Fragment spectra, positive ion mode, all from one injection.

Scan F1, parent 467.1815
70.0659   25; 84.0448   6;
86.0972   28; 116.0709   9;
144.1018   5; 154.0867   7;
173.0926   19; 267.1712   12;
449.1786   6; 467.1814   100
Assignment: By mass alone: 173.0926 C7H13N2O3+, 154.0867 C8H12NO2+, 116.0709 C5H10NO2+, 86.0972 C5H12N+, 84.0448 C4H6NO+, 70.0659 C4H8N+. Commonly read as 86.0972 (leucine or isoleucine immonium), 84.0448 (glutamate or glutamine fragment), 70.0659 (proline immonium), though other structures fit. Eluted at 8.5 min.

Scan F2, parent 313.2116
69.0707   7 [C5H9+]; 86.0973   6 [C5H12N+];
154.0868   6 [C8H12NO2+]; 154.1230   6 [C9H16NO+];
156.1388   6 [C9H18NO+]; 180.0659   7;
181.1341   38 [C10H17N2O+]; 227.0823   8;
268.1200   5; 313.2126   100 [precursor]
Assignment: Tentative composition C16H29N2O4+. (p = 0.56). Eluted at 8.5 min.

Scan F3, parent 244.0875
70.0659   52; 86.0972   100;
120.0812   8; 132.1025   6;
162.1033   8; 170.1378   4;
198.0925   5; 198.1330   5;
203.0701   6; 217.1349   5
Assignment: By mass alone: 132.1025 C6H14NO2+, 86.0972 C5H12N+, 70.0659 C4H8N+. Commonly read as 86.0972 (leucine or isoleucine immonium), 70.0659 (proline immonium), though other structures fit. Eluted at 8.6 min.

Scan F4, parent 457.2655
70.0660   100 [C4H8N+]; 72.0816   13 [C4H10N+];
86.0972   31 [C5H12N+]; 116.0712   21 [C5H10NO2+];
120.0811   6 [C8H10N+]; 201.1242   6 [C9H17N2O3+];
213.1241   99 [C10H17N2O3+]; 217.1345   37 [C13H17N2O+];
229.1549   7 [C11H21N2O3+]; 245.1301   7 [C14H17N2O2+]
Assignment: Ion C21H37N4O7+, likely [M+H]+ of C21H36N4O7; structure open. (p = 0.83). Eluted at 8.6 min.

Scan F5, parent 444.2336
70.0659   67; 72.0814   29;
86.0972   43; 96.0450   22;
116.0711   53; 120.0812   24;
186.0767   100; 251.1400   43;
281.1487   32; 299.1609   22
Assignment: By mass alone: 120.0812 C8H10N+, 116.0711 C5H10NO2+, 96.0450 C5H6NO+, 86.0972 C5H12N+, 72.0814 C4H10N+, 70.0659 C4H8N+. Commonly read as 120.0812 (phenylalanine immonium), 86.0972 (leucine or isoleucine immonium), 70.0659 (proline immonium), though other structures fit. Tentative formulas, best first: C20H34N3O8+ 0.41. Eluted at 8.6 min.

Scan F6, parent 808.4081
70.0659   100 [C4H8N+]; 86.0971   53 [C5H12N+];
183.1499   44 [C10H19N2O+]; 226.1199   19 [C10H16N3O3+];
227.1031   34 [C10H15N2O4+]; 245.1138   51 [C10H17N2O5+];
338.1355   34 [C15H20N3O6+]; 355.1620   21;
374.1565   29; 423.2273   15
Assignment: Ion C37H58N7O13+, likely [M+H]+ of C37H57N7O13; structure open. (p = 0.83). Eluted at 8.6 min.

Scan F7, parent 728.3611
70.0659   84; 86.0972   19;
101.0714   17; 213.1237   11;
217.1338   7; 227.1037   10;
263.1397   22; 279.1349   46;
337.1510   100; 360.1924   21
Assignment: By mass alone: 101.0714 C4H9N2O+, 86.0972 C5H12N+, 70.0659 C4H8N+. Commonly read as 86.0972 (leucine or isoleucine immonium), 70.0659 (proline immonium), though other structures fit. Eluted at 8.6 min.

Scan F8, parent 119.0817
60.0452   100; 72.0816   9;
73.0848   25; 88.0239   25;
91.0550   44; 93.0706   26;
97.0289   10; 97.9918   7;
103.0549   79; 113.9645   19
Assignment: Tentative composition C4H11N2O2+. This spectrum alone may not be enough to confirm it. Some main peaks are unassigned, so the spectrum may be mixed. Eluted at 8.6 min.

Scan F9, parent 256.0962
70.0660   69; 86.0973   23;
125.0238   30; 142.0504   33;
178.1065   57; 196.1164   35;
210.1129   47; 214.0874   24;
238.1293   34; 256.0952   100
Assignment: Neutral losses: C2H2O to 214.0874. By mass alone: 142.0504 C6H8NO3+, 125.0238 C6H5O3+, 86.0973 C5H12N+, 70.0660 C4H8N+. Commonly read as 86.0973 (leucine or isoleucine immonium), 70.0660 (proline immonium), though other structures fit. Eluted at 8.6 min.

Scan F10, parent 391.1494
70.0659   73 [C4H8N+]; 72.0816   31 [C4H10N+];
86.0971   43 [C5H12N+]; 120.0814   39 [C8H10N+];
162.0917   54 [C10H12NO+]; 198.0757   96;
226.0721   100 [C10H12NO5+]; 247.1451   32 [C14H19N2O2+];
327.1351   26 [C18H19N2O4+ (loss of CH2O2 + H2O)]; 355.1666   27
Assignment: Tentative composition C19H23N2O7+. (p = 0.56). Eluted at 8.6 min.

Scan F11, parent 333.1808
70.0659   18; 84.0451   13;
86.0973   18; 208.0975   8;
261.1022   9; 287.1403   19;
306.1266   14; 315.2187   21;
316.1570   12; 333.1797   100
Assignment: Neutral losses: NH3 to 316.1570, C2H6O to 287.1403. By mass alone: 86.0973 C5H12N+, 84.0451 C4H6NO+, 70.0659 C4H8N+. Commonly read as 86.0973 (leucine or isoleucine immonium), 84.0451 (glutamate or glutamine fragment), 70.0659 (proline immonium), though other structures fit. Eluted at 8.6 min.

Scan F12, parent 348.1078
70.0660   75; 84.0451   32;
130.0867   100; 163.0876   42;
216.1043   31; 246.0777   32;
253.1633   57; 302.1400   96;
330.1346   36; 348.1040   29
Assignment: By mass alone: 130.0867 C6H12NO2+, 84.0451 C4H6NO+, 70.0660 C4H8N+. Commonly read as 84.0451 (glutamate or glutamine fragment), 70.0660 (proline immonium), though other structures fit. Eluted at 8.6 min.

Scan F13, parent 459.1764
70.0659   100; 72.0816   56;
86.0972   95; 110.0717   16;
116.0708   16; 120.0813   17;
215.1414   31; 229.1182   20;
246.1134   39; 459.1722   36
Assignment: By mass alone: 120.0813 C8H10N+, 116.0708 C5H10NO2+, 110.0717 C5H8N3+, 86.0972 C5H12N+, 72.0816 C4H10N+, 70.0659 C4H8N+. Commonly read as 120.0813 (phenylalanine immonium), 110.0717 (histidine immonium), 86.0972 (leucine or isoleucine immonium), though other structures fit. Eluted at 8.6 min.

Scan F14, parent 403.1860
70.0660   10 [C4H8N+]; 86.0972   23 [C5H12N+];
144.1025   20 [C7H14NO2+]; 216.1243   16 [C10H18NO4+];
337.2130   9; 341.1509   9 [C19H21N2O4+ (loss of C2H6O2)];
342.1586   22 [C19H22N2O4+•]; 343.1680   28 [C19H23N2O4+ (loss of C2H4O2)];
385.1775   74 [C21H25N2O5+ (loss of H2O)]; 403.1901   100 [precursor]
Assignment: Tentative composition C21H27N2O6+. A better scan would help confirm this. (p = 0.74). Eluted at 8.6 min.

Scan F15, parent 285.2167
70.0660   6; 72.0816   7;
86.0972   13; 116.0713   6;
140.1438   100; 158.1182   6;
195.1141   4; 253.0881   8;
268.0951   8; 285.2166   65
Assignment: Tentative formulas, best first: C15H29N2O3+ 0.89. If right, neutral C15H28N2O3, [M+H]+. If C15H29N2O3+: fragment formulas: 158.1182 C8H16NO2+, 140.1438 C9H18N+, 116.0713 C5H10NO2+, 86.0972 C5H12N+, 72.0816 C4H10N+, 70.0660 C4H8N+. Eluted at 8.6 min.

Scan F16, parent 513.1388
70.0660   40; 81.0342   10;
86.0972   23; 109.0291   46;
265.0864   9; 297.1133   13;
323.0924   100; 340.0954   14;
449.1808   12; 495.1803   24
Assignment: By mass alone: 109.0291 C6H5O2+, 86.0972 C5H12N+, 81.0342 C5H5O+, 70.0660 C4H8N+. Commonly read as 86.0972 (leucine or isoleucine immonium), 70.0660 (proline immonium), though other structures fit. Eluted at 8.6 min.

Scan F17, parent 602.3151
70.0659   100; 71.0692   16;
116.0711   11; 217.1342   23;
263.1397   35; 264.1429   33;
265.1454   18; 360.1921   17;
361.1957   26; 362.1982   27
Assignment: By mass alone: 116.0711 C5H10NO2+, 70.0659 C4H8N+. Commonly read as 70.0659 (proline immonium), though other structures fit. Eluted at 8.6 min.

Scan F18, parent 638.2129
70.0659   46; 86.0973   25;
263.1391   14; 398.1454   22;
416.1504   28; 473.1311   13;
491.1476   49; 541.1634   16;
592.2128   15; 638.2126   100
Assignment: By mass alone: 86.0973 C5H12N+, 70.0659 C4H8N+. Commonly read as 86.0973 (leucine or isoleucine immonium), 70.0659 (proline immonium), though other structures fit. Eluted at 8.6 min.

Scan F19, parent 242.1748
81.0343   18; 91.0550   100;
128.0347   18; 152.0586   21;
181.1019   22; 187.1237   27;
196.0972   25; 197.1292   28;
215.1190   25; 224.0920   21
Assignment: Tentative composition C13H24NO3+. Eluted at 8.6 min.

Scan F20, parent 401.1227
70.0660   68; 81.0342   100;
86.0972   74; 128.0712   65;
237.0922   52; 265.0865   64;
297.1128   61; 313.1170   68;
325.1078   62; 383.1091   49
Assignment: By mass alone: 128.0712 C6H10NO2+, 86.0972 C5H12N+, 81.0342 C5H5O+, 70.0660 C4H8N+. Commonly read as 86.0972 (leucine or isoleucine immonium), 70.0660 (proline immonium), though other structures fit. Eluted at 8.6 min.

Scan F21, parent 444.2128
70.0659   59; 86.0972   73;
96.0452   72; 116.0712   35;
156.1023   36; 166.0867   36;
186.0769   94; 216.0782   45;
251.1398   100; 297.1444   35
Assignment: Tentative formulas, best first: C23H30N3O6+ 0.68. If right, neutral C23H29N3O6, [M+H]+. If C23H30N3O6+: peaks explained: 251.1398 C13H19N2O3+, 216.0782 C11H10N3O2+, 186.0769 C8H12NO4+, 166.0867 C9H12NO2+, 156.1023 C8H14NO2+, 116.0712 C5H10NO2+, 96.0452 C5H6NO+, 86.0972 C5H12N+, 70.0659 C4H8N+. Eluted at 8.6 min.

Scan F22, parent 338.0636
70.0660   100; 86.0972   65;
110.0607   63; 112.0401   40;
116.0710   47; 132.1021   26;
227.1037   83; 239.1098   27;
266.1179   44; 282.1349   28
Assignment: Ion formula C16H13NNaO6+; adduct and structure open. Another ion of the same compound would help confirm this. Eluted at 8.6 min.

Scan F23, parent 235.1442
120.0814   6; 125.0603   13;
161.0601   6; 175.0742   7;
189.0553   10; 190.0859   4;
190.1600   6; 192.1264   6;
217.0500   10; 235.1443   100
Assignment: By mass alone: 125.0603 C7H9O2+, 120.0814 C8H10N+. Commonly read as 120.0814 (phenylalanine immonium), though other structures fit. Eluted at 8.6 min.

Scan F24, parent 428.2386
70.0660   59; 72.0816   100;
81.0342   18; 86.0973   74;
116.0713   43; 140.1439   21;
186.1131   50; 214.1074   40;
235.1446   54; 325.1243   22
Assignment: By mass alone: 140.1439 C9H18N+, 116.0713 C5H10NO2+, 86.0973 C5H12N+, 81.0342 C5H5O+, 72.0816 C4H10N+, 70.0660 C4H8N+. Commonly read as 86.0973 (leucine or isoleucine immonium), 70.0660 (proline immonium), though other structures fit. Tentative formulas, best first: C20H34N3O7+ 0.37. Eluted at 8.6 min.

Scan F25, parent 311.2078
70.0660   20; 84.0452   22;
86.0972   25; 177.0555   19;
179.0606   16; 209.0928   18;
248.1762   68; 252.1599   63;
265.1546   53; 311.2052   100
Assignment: By mass alone: 86.0972 C5H12N+, 84.0452 C4H6NO+, 70.0660 C4H8N+. Commonly read as 86.0972 (leucine or isoleucine immonium), 84.0452 (glutamate or glutamine fragment), 70.0660 (proline immonium), though other structures fit. Eluted at 8.6 min.

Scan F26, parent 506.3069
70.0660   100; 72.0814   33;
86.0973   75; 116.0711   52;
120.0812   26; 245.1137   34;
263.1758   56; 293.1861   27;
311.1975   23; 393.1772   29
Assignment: By mass alone: 120.0812 C8H10N+, 116.0711 C5H10NO2+, 86.0973 C5H12N+, 72.0814 C4H10N+, 70.0660 C4H8N+. Commonly read as 120.0812 (phenylalanine immonium), 86.0973 (leucine or isoleucine immonium), 70.0660 (proline immonium), though other structures fit. Eluted at 8.6 min.

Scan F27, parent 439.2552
70.0660   46 [C4H8N+]; 72.0816   100 [C4H10N+];
86.0973   71 [C5H12N+]; 116.0713   76 [C5H10NO2+];
181.0983   15 [C9H13N2O2+]; 183.1504   11 [C10H19N2O+];
209.0919   17; 211.1450   16 [C11H19N2O2+];
213.1243   9 [C10H17N2O3+]; 231.1715   9 [C11H23N2O3+]
Assignment: Ion C21H35N4O6+, likely [M+H]+ of C21H34N4O6; structure open. A better scan would help confirm this. (p = 0.76). Eluted at 8.6 min.

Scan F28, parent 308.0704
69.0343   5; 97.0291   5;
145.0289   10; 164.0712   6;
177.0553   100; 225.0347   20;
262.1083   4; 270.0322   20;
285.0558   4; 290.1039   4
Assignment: Reads as calcium adduct ion (CaC9H20N2O5S+). (p = 0.51). Eluted at 8.6 min.

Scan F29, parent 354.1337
70.0660   38 [C4H8N+]; 72.0816   42 [C4H10N+];
86.0973   57 [C5H12N+]; 116.0710   19 [C5H10NO2+];
128.1075   66; 177.0555   23 [C10H9O3+];
190.0865   26 [C11H12NO2+]; 293.1059   26 [C18H15NO3+•];
336.1231   19; 354.1332   100 [precursor]
Assignment: Tentative composition C20H20NO5+. A better scan would help confirm this. (p = 0.71). Eluted at 8.6 min.

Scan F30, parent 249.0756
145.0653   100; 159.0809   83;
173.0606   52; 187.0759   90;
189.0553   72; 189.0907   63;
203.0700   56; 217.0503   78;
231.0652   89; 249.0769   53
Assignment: Neutral losses: H2O to 231.0652, CH4O to 217.0503, C2H4O2 to 189.0553. Eluted at 8.6 min.

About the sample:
Source given for the study: cereal vinegar sediment (food)
Acquired on: Q Exactive HF-X
Method: positive mode, HSS T3, Q Exactive HF-X
Material: cereal vinegar sediment
Extract: 80% methanol
Title: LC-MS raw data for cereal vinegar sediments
